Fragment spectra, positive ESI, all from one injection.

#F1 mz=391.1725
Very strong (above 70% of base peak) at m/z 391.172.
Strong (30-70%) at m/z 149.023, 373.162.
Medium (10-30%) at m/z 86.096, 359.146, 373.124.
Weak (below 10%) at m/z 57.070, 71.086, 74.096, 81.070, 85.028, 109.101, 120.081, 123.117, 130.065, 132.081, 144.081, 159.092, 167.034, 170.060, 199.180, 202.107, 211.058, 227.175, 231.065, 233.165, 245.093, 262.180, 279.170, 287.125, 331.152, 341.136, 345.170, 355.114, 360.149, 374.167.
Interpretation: Mass differences fit H2O to 373.162, CH4O to 359.146. Tentative formulas, best first: C17H23N6O5+, score 0.53. The first would be C17H22N6O5 as [M+H]+. Under C17H23N6O5+: main product ions: 373.162 C17H21N6O4+, 359.146 C16H19N6O4+, 159.092 C10H11N2+, 149.023 C8H5O3+, 86.096 C5H12N+, 71.086 C5H11+. Retention time: 3.6 min.

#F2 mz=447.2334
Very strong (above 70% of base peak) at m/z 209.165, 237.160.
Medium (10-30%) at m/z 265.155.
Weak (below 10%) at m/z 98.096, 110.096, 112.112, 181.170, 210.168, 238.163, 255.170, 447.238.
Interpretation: Tentative formulas, best first: C20H35N2O9+, score 0.67. Under C20H35N2O9+: fragment formulas: 265.155 C14H21N2O3+, 237.160 C13H21N2O2+, 209.165 C12H21N2O+. Retention time: 3.6 min.

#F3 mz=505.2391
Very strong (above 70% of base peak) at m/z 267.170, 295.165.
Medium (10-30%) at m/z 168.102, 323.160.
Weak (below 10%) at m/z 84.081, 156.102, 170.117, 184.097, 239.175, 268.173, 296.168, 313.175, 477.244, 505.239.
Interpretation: By mass alone: 84.081 C5H10N+. Tentative formulas, best first: C23H41N2O6S2+, score 0.30. Retention time: 3.7 min.

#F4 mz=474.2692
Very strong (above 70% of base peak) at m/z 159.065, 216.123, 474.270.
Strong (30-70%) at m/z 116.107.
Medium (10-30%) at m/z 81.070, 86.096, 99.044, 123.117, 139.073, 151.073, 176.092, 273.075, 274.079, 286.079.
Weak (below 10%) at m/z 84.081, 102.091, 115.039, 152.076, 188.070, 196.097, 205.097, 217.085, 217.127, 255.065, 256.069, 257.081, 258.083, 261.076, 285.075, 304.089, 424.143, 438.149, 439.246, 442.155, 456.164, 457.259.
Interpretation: Ion C23H40NO9+, likely [M+H]+ of C23H39NO9; structure open. A better scan would help confirm this. Retention time: 3.6 min.
Possible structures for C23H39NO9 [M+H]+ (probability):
  COC(=O)CCC(=O)OCCOCCN1C(C)(C)CC(OC(=O)CCC(=O)OC)CC1(C)C (in silico): 0.18
  other: 0.82

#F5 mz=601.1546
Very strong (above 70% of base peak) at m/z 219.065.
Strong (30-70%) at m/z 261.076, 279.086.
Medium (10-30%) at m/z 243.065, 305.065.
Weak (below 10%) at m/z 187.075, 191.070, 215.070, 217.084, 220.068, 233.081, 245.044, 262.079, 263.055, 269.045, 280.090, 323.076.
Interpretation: Fragments: 305.065 C15H13O7+, 279.086 C14H15O6+, 263.055 C13H11O6+, 261.076 C14H13O5+, 243.065 C14H11O4+, 219.065 C12H11O4+. Tentative composition C29H29O14+. Retention time: 3.5 min.

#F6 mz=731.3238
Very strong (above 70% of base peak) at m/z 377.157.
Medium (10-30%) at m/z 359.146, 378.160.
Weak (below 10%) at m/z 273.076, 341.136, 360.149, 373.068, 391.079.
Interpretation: Main product ions: 377.157 C18H26NaO7+, 359.146 C18H24NaO6+, 341.136 C18H22NaO5+. Tentative composition C36H52NaO14+. Retention time: 3.7 min.

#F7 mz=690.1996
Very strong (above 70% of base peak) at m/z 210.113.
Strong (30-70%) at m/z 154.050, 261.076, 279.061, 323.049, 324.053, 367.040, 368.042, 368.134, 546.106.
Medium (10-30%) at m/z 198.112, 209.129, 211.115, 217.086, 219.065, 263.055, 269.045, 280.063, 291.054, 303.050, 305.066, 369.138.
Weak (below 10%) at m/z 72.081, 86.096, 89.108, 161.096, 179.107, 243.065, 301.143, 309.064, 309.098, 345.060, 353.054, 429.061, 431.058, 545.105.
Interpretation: By mass alone: 154.050 C7H8NO3+, 89.108 C4H13N2+, 72.081 C4H10N+. Retention time: 3.6 min.

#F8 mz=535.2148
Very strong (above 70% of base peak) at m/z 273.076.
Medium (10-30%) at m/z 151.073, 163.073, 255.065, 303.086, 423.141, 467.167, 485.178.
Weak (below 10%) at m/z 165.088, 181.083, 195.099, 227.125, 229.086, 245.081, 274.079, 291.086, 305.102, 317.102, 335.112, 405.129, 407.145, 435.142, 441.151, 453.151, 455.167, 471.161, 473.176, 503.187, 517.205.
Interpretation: Tentative formulas, best first: C25H36NaO11+, score 0.36. Retention time: 3.6 min.

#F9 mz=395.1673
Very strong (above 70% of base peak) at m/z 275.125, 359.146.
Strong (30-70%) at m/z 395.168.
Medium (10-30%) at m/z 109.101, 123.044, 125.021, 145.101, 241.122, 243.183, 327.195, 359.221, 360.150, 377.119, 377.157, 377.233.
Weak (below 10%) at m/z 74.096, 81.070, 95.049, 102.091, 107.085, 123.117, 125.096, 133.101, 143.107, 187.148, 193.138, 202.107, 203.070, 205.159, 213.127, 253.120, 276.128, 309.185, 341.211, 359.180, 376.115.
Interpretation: Mass differences fit H2O to 377.157, 2 H2O to 359.146. Peaks explained: 377.157 C18H26NaO7+, 275.125 C14H20NaO4+, 241.122 C16H17O2+, 145.101 C11H13+, 125.021 C4H6NaO3+, 123.044 C7H7O2+. Ion C18H28NaO8+, likely [M+Na]+ of C18H28O8; structure open. Retention time: 3.6 min.

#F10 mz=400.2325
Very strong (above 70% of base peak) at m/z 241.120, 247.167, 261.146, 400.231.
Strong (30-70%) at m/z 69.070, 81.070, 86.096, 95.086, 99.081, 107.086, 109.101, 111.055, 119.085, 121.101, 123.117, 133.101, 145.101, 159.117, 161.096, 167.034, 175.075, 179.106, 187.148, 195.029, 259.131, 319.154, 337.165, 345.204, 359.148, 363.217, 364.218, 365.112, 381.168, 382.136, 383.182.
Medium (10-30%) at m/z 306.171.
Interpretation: Fragment formulas: 99.081 C6H11O+, 95.086 C7H11+, 81.070 C6H9+. Tentative composition C20H34NO7+. Retention time: 3.7 min.

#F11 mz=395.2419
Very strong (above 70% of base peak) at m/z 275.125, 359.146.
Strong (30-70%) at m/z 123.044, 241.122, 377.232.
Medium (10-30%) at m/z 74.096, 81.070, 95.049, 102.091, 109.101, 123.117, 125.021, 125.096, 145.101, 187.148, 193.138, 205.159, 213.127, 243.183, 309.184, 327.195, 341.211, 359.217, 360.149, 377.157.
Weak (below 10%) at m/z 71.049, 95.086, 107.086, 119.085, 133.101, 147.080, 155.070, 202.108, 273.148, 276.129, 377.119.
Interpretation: Mass differences fit H2O to 377.232, 3 H2O to 341.211. Tentative composition C22H35O6+. A better scan would help confirm this. Much of the strong signal is not assigned to this ion. Retention time: 3.6 min.

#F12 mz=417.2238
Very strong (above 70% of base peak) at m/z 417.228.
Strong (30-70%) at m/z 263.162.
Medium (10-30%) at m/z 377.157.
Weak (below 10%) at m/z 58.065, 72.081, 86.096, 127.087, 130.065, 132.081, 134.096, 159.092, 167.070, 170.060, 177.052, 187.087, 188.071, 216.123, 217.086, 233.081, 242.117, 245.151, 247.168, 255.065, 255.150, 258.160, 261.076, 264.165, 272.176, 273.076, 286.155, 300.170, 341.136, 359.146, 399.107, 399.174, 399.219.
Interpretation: By mass alone: 167.070 C9H11O3+, 159.092 C10H11N2+, 134.096 C9H12N+, 130.065 C9H8N+, 127.087 C6H11N2O+, 86.096 C5H12N+, 72.081 C4H10N+, 58.065 C3H8N+. Often a marker: 86.096 (leucine or isoleucine immonium); isomers are possible. Retention time: 3.6 min.

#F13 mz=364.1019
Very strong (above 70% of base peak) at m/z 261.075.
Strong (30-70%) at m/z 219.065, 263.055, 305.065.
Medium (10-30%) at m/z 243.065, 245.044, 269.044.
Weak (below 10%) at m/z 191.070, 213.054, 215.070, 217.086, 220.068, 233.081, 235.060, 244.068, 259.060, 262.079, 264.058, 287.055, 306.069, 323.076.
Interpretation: Fragments: 261.075 C14H13O5+, 219.065 C12H11O4+. Tentative composition C17H18NO8+. Retention time: 3.6 min.

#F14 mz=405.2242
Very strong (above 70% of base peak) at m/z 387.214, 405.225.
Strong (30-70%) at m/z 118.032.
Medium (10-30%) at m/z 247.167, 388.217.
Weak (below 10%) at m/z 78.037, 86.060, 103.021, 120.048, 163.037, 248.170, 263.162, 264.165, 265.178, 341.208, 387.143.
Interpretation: Mass differences fit H2O to 387.214. Fragments: 387.214 C21H32NaO5+, 247.167 C14H24NaO2+. Ion C21H34NaO6+, likely [M+Na]+ of C21H34O6; structure open. Retention time: 3.6 min.
Possible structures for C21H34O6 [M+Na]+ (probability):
  Bicycloalternarene B, CC(=CCCC(C)(O)C1CC2=C(CCC(O)C2=O)O1)CCC(O)C(C)(C)O: 0.06
  Bicycloalternarene A, CC(C)=CCCC(C)(O)C(O)CCC(C)(O)C1CC2=C(CCC(O)C2=O)O1: 0.05
  BCA 6, CC(CCC(O)C(C)(C)O)C1=CCC(C)(O)C1CC1=C(O)C(O)CCC1=O: 0.05
  other: 0.84

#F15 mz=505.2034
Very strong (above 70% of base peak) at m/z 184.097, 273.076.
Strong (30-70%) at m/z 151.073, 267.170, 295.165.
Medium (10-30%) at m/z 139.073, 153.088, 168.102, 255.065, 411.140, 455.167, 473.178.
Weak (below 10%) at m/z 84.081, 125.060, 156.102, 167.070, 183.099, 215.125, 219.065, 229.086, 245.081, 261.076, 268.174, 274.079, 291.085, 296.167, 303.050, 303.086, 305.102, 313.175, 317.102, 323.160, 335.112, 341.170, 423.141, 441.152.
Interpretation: Mass differences fit CH4O to 473.178. By mass alone: 84.081 C5H10N+. Retention time: 3.6 min.

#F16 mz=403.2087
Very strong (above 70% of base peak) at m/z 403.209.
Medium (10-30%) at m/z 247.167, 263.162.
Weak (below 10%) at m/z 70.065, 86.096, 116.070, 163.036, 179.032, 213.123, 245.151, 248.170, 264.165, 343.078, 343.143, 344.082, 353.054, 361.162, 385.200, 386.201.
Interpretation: Fragments: 263.162 C14H24NaO3+, 247.167 C14H24NaO2+, 245.151 C14H22NaO2+. Ion C21H32NaO6+, likely [M+Na]+ of C21H32O6; structure open. Retention time: 3.6 min.

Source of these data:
Source: Alternaria
Acquired on: Q Exactive
Preparation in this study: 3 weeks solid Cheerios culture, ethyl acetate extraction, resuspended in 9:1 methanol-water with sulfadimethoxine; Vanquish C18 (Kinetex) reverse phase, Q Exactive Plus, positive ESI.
Material: fungal culture extract
Time: 3 weeks
Extract: ethyl acetate
Method: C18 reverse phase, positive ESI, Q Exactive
Study: Chemical and Genetic Fungal Diversity
Tags: LCMS, ALTERNARIA
